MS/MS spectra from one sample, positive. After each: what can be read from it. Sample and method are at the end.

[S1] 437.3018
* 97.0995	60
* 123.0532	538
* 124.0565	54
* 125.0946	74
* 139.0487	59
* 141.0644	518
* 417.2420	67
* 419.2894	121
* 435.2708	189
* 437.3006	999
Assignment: Precursor loses H2O to 419.2894. Likely formula C24H40N2O5 ([M+H]+, ion C24H41N2O5+). This scan alone may not settle the call. (p = 0.70). It comes off at 4.7 min.

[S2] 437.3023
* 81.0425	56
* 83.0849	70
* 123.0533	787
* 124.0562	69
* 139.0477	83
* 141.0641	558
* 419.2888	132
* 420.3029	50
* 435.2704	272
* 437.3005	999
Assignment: Precursor loses H2O to 419.2888. Ion formula probably C24H41N2O5+. This scan alone may not settle the call. (p = 0.70). It comes off at 4.8 min.

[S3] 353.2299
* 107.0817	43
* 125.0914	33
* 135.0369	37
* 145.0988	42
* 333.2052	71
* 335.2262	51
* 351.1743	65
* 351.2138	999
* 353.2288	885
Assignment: Ion formula probably C18H34NaO5+. This scan alone may not settle the call. It comes off at 4.9 min.

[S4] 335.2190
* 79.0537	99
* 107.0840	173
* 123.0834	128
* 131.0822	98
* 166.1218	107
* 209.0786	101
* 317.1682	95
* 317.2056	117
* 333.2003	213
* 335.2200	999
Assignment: Precursor loses H2O to 317.2056. Ion formula probably C18H32NaO4+. This ion alone may not settle the call. (p = 0.52). It comes off at 5.1 min.

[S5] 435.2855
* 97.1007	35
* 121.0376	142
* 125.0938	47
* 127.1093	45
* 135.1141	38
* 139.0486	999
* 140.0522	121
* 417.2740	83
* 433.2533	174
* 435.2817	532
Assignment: Ion formula probably C24H39N2O5+. (p = 0.79). It comes off at 5.1 min.

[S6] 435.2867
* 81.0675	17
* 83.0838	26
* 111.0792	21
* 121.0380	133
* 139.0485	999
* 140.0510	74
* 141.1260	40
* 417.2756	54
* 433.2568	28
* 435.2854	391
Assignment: Likely formula C24H38N2O5 ([M+H]+, ion C24H39N2O5+). (p = 0.81). It comes off at 5.1 min.
Possible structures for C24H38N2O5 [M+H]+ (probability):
0.11 O=C(O)CCCCCCCCCCCCCCCCC(=O)Nc1ncccc1C(=O)O (in silico)
0.89 other

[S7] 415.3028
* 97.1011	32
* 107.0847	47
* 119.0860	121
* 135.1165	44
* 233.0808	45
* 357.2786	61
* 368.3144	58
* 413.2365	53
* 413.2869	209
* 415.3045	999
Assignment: Low-mass fragments fit 135.1165 C10H15+, 97.1011 C7H13+. It comes off at 5.3 min.

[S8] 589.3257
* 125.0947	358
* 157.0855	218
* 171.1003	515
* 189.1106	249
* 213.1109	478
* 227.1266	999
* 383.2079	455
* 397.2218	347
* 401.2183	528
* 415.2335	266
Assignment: Ion formula probably C29H49O12+. It comes off at 5.3 min.

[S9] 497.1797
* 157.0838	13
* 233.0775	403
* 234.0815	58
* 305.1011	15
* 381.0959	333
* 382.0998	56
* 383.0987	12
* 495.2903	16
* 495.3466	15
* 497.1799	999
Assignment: Likely formula C25H30O9 ([M+Na]+, ion C25H30NaO9+). It comes off at 5.4 min.

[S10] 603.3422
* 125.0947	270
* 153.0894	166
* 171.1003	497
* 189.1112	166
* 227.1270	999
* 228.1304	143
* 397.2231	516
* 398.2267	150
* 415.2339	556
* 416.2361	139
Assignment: Ion formula probably C30H51O12+. It comes off at 5.4 min.

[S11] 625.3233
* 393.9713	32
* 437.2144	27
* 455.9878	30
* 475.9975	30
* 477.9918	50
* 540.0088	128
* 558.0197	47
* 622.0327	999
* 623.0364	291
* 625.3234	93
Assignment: Ion formula probably C30H50NaO12+. This ion alone may not settle the call. Much of the strong signal is not assigned to this ion. It comes off at 5.5 min.

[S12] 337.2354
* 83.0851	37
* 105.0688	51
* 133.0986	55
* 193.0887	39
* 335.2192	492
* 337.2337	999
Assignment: Low-mass fragments fit 83.0851 C6H11+. Tentative formulas, best first: C20H33O4+ (score 0.23, explains 87%). It comes off at 5.5 min.

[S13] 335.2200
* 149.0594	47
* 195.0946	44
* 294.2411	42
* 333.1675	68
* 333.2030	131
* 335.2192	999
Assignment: Ion formula probably C18H32NaO4+. This scan alone may not settle the call. It comes off at 5.5 min.

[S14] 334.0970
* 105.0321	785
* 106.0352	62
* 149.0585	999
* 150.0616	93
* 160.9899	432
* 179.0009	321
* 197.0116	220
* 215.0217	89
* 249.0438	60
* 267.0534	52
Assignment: Not annotated. It comes off at 5.7 min.

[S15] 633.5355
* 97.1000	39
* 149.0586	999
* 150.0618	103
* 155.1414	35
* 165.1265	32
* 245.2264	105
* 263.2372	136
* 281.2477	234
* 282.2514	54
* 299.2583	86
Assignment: Ion formula probably C36H73O8+. This scan alone may not settle the call. (p = 0.77). It comes off at 5.7 min.
Possible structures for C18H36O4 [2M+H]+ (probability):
0.30 9,10-Dihydroxystearic acid, CCCCCCCCC(O)C(O)CCCCCCCC(=O)O
0.70 other

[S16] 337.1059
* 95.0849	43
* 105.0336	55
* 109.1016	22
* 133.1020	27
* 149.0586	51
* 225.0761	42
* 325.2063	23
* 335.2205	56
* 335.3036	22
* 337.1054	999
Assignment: The ion is C18H18NaO5+. This scan alone may not settle the call. (p = 0.91). It comes off at 5.9 min.

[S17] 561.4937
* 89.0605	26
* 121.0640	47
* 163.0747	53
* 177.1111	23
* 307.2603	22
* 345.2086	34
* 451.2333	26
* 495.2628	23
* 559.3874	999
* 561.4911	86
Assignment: Ion formula probably C36H65O4+. This scan alone may not settle the call. Much of the strong signal is not assigned to this ion. It comes off at 6.3 min.

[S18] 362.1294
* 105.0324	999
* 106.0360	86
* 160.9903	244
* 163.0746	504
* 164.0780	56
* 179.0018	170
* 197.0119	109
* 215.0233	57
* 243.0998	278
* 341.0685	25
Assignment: No annotation. It comes off at 6.4 min.

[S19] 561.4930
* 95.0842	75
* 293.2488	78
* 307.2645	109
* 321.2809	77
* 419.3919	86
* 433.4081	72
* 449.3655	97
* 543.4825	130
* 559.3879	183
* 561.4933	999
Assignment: Not annotated. It comes off at 6.4 min.

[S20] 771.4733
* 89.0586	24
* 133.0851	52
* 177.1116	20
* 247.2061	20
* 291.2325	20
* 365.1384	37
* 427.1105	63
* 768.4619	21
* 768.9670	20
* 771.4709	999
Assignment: Low-mass fragments fit 89.0586 C4H9O2+. Commonly read as 89.0586 (polyethylene glycol unit), though other structures fit. It comes off at 6.4 min.

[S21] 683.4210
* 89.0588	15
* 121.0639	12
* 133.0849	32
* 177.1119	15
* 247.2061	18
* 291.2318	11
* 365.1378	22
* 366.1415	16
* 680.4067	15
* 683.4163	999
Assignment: Low-mass fragments fit 89.0588 C4H9O2+. Commonly read as 89.0588 (polyethylene glycol unit), though other structures fit. It comes off at 6.4 min.

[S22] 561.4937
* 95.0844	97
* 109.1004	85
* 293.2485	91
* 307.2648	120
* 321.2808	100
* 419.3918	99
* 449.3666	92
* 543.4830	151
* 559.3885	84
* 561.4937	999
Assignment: Unknown. It comes off at 6.5 min.

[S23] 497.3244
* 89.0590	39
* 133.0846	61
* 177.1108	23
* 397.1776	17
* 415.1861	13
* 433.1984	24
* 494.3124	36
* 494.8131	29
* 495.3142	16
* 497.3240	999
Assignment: Low-mass fragments fit 89.0590 C4H9O2+. Commonly read as 89.0590 (polyethylene glycol unit), though other structures fit. It comes off at 6.6 min.

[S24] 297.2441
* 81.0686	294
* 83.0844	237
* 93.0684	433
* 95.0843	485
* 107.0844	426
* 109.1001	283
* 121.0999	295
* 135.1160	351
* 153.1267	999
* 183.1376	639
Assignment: The ion is C18H33O3+. This scan alone may not settle the call. (p = 0.98). It comes off at 6.6 min.

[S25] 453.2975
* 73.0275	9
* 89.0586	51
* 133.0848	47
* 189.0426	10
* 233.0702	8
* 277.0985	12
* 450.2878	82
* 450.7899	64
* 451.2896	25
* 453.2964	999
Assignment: Low-mass fragments fit 89.0586 C4H9O2+, 73.0275 C3H5O2+. Commonly read as 89.0586 (polyethylene glycol unit), though other structures fit. It comes off at 6.7 min.

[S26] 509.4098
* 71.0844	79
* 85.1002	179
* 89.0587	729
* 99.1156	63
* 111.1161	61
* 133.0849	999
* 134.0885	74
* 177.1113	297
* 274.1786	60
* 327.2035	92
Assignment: Likely formula C27H56O8 ([M+H]+, ion C27H57O8+). Class: Organooxygen compounds. This scan alone may not settle the call. (p = 0.81). It comes off at 6.8 min.
Possible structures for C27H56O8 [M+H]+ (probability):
0.10 CCCCCCCCCCCCCOCCOCCOCCOCCOCCOCCOCCO
0.08 CC(C)CCCCCCCCCCOCCOCCOCCOCCOCCOCCOCCO
0.82 other

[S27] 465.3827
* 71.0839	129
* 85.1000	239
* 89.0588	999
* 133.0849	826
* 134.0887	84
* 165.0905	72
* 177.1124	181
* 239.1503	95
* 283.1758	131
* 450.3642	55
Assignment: [M+H]+ of C25H52O7; a weak lead is CCCCCCCCCCCCCOCCOCCOCCOCCOCCOCCO or something close to it. (p = 0.50). It comes off at 6.9 min.
Possible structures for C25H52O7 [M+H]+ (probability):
0.42 CCCCCCCCCCCCCOCCOCCOCCOCCOCCOCCO
0.05 CC(C)CCCCCCCCCCOCCOCCOCCOCCOCCOCCO
0.53 other

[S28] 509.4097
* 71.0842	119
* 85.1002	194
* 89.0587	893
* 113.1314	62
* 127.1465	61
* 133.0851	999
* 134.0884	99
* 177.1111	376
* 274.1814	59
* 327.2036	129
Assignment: Likely formula C27H56O8 ([M+H]+, ion C27H57O8+). This scan alone may not settle the call. (p = 0.83). It comes off at 6.9 min.
Possible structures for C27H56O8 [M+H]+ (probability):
0.10 CCCCCCCCCCCCCOCCOCCOCCOCCOCCOCCOCCO
0.08 CC(C)CCCCCCCCCCOCCOCCOCCOCCOCCOCCOCCO
0.82 other

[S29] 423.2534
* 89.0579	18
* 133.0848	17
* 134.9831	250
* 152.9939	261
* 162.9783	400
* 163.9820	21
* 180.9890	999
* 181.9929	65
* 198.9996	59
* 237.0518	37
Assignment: Tentatively dibutyl 2-dibutoxyphosphorylbutanedioate, CCCCOC(=O)CC(C(=O)OCCCC)P(=O)(OCCCC)OCCCC (C20H39O7P, [M+H]+). This scan alone may not settle the call. (p = 0.58). It comes off at 7.0 min.
Possible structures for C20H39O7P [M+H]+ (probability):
0.58 dibutyl 2-dibutoxyphosphorylbutanedioate, CCCCOC(=O)CC(C(=O)OCCCC)P(=O)(OCCCC)OCCCC
0.42 other

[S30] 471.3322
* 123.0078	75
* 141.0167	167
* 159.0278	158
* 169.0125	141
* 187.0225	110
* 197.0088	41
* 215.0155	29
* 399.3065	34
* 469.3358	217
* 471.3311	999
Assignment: Ion formula probably C26H47O7+. (p = 0.51). It comes off at 7.2 min.

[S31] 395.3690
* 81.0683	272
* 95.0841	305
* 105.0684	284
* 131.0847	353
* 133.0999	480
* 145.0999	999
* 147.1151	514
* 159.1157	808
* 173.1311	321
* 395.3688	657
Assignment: Ion formula probably C29H47+. (p = 0.88). It comes off at 7.3 min.
Possible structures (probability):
0.19 Ikshusterol, CCC(CCC(C)C1CCC2C3C(O)C=C4CC(O)CCC4(C)C3CCC12C)C(C)C as [M+H-2H2O]+
0.04 Stigmast-4-ene-3,6-diol, CCC(CCC(C)C1CCC2C3CC(O)C4=CC(O)CCC4(C)C3CCC12C)C(C)C as [M+H-2H2O]+
0.04 CCC(CCC(C)C1CCC2C3C=CC4=CC=CCC4(C)C3CCC12C)C(C)C as [M+H]+
0.73 other

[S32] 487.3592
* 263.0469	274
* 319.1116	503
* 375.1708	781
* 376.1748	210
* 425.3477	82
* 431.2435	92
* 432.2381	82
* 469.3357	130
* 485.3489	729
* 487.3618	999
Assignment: The ion is C25H52NaO7+. This ion alone may not settle the call. It comes off at 7.3 min.

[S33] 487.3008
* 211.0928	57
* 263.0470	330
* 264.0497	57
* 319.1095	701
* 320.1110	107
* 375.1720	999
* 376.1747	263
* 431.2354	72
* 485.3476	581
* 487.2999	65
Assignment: Tentatively CC(C)(C)c1cc2c(c(C(C)(C)C)c1)OP(=O)(O)Oc1c(cc(C(C)(C)C)cc1C(C)(C)C)C2 (C29H43O4P, [M+H]+). (p = 0.56). It comes off at 7.4 min.
Possible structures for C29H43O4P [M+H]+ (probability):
0.56 CC(C)(C)c1cc2c(c(C(C)(C)C)c1)OP(=O)(O)Oc1c(cc(C(C)(C)C)cc1C(C)(C)C)C2
0.44 other

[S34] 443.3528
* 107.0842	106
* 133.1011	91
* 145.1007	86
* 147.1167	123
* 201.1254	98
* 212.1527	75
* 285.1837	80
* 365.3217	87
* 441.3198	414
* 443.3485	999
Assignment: Ion formula probably C29H47O3+. (p = 0.80). It comes off at 7.4 min.

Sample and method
Organism or sample type: Homo sapiens
Instrument: maXis
Clinical group: pregnant
Method: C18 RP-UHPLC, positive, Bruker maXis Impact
Treatment: before probiotic supplement
Material: rectal swab
Data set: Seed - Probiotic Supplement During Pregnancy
